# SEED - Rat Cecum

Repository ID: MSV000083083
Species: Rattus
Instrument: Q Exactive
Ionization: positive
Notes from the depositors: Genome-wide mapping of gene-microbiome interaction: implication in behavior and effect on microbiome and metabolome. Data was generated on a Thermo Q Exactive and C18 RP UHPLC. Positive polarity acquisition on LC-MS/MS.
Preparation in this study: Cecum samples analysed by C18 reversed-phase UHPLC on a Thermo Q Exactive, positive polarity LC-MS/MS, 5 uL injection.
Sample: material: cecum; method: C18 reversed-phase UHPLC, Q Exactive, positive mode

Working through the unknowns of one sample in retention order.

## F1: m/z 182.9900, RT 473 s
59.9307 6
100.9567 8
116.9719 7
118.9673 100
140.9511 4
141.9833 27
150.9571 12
Likely inorganic or metal-containing ion.

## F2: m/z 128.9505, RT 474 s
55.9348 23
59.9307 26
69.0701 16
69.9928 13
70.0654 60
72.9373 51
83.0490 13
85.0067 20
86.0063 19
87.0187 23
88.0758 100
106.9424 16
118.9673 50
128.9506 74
Reads as iron adduct ion (FeC2H3NO2+). This scan alone may not settle the call.

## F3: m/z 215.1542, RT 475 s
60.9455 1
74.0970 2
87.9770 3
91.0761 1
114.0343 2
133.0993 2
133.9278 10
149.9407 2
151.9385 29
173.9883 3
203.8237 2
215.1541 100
Likely inorganic or metal-containing ion.

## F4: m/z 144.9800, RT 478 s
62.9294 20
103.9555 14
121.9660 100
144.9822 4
Likely inorganic or metal-containing ion. This scan alone may not settle the call.

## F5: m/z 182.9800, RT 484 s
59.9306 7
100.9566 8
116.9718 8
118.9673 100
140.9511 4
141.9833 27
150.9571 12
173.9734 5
Likely inorganic or metal-containing ion.

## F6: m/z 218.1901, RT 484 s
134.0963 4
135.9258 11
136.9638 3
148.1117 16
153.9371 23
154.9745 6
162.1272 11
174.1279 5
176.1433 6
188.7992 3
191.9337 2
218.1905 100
Best ion formula, uncertain: C15H24N+.

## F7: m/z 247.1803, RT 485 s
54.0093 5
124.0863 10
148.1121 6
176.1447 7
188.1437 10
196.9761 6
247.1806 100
Best ion formula, uncertain: C15H23N2O+. This scan alone may not settle the call.

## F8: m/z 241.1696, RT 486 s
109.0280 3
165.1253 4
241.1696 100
Best ion formula, uncertain: C16H21N2+. This scan alone may not settle the call.

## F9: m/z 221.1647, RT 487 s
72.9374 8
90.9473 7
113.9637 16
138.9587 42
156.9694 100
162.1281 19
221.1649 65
Likely inorganic or metal-containing ion.

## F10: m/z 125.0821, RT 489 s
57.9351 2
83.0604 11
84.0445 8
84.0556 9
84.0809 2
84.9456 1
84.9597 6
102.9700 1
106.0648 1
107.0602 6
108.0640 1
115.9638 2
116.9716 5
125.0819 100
Best ion formula, uncertain: C5H9N4+.

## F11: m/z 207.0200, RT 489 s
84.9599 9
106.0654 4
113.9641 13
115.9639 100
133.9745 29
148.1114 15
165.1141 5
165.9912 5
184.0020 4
Likely inorganic or metal-containing ion. This scan alone may not settle the call.

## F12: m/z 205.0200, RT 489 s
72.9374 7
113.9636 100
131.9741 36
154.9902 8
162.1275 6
Likely inorganic or metal-containing ion.

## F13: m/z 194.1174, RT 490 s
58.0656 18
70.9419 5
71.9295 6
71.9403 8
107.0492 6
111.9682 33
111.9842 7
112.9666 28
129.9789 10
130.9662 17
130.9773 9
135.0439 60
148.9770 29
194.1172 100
C11H16NO2+; most likely C11H16NO2 as [M]+. No structure assigned.

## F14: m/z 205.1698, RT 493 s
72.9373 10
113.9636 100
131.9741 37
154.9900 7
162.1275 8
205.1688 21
Best ion formula, uncertain: C13H21N2+. This spectrum alone may not be enough to confirm it. Much of the strong signal is not assigned to this ion.

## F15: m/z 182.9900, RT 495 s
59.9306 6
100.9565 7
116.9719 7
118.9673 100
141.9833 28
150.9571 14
Likely inorganic or metal-containing ion.

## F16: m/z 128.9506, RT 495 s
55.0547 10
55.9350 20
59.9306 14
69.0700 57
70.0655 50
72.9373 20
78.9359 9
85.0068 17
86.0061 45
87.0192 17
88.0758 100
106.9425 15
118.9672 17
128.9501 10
Likely inorganic or metal-containing ion. This scan alone may not settle the call.

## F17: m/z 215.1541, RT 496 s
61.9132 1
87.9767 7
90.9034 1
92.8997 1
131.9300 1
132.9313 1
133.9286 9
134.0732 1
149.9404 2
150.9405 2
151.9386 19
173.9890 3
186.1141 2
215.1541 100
Likely inorganic or metal-containing ion.

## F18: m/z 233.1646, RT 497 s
84.8853 2
148.1121 15 C10H14N+ (loss of C4H7NO)
162.1279 9 C11H16N+ (loss of C3H5NO)
166.8643 2
168.9461 2
174.1273 26 C12H16N+ (loss of C2H5NO)
176.1437 4 C12H18N+ (loss of C2H3NO)
187.0782 3
188.1436 4 C13H18N+ (loss of CH3NO)
190.1588 8 C13H20N+ (loss of HNCO)
233.1649 100 C14H21N2O+ precursor
C14H21N2O+; most likely C14H20N2O as [M+H]+. No structure assigned.

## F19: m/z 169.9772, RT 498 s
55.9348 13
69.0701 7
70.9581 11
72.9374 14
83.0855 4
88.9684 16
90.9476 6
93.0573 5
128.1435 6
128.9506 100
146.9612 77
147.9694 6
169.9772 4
Likely inorganic or metal-containing ion.

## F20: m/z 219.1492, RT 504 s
56.0142 2
72.0810 4 C4H10N+
82.9450 4
134.0963 5 C9H12N+ (loss of C4H7NO)
135.9273 3
148.1122 21 C10H14N+ (loss of C3H5NO)
154.9747 5
155.9322 3
160.1120 6 C11H14N+ (loss of C2H5NO)
162.1279 11 C11H16N+ (loss of C2H3NO)
174.1280 15 C12H16N+ (loss of CH3NO)
176.1432 15 C12H18N+ (loss of HNCO)
202.1590 4
219.1492 100 C13H19N2O+ precursor
C13H19N2O+; most likely C13H18N2O as [M+H]+. No structure assigned.

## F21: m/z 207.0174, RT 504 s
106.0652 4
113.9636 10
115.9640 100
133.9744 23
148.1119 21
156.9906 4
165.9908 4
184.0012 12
Likely inorganic or metal-containing ion.

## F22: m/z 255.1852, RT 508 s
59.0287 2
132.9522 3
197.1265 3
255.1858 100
Best ion formula, uncertain: C17H23N2+.

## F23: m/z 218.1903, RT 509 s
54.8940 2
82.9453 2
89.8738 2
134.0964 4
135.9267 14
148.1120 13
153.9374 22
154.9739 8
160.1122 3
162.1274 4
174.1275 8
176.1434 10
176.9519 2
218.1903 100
Best ion formula, uncertain: C15H24N+.

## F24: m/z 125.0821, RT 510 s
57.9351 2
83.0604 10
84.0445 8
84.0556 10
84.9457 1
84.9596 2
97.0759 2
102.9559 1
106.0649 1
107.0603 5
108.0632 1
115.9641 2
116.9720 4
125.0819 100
Best ion formula, uncertain: C5H9N4+.

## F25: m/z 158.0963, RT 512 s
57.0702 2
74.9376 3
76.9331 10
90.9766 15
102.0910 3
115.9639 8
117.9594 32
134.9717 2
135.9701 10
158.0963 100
Likely inorganic or metal-containing ion.

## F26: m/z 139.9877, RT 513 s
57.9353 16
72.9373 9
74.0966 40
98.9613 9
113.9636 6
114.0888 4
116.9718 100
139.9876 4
Likely inorganic or metal-containing ion.

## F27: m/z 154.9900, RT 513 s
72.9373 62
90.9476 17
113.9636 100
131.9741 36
Likely inorganic or metal-containing ion.

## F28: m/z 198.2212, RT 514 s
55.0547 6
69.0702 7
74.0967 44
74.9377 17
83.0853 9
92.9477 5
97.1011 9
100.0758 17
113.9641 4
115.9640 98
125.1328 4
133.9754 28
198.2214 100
C13H28N+; most likely C13H27N as [M+H]+. No structure assigned.

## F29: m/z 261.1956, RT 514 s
72.0814 5 C4H10N+
176.1444 6
202.1597 9 C14H20N+ (loss of C2H5NO)
261.1961 100 C16H25N2O+ precursor
C16H25N2O+; most likely C16H24N2O as [M+H]+. No structure assigned. This scan alone may not settle the call.
